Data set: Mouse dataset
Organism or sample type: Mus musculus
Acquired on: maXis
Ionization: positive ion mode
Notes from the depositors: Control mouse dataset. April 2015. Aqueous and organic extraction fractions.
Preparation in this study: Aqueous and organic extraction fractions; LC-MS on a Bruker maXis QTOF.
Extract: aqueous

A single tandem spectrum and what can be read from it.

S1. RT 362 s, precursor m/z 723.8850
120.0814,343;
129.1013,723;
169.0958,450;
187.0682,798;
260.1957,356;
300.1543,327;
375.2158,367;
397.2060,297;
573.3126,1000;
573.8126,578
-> Small ions: 120.0814 C8H10N+. Possible markers: 120.0814 (phenylalanine immonium).
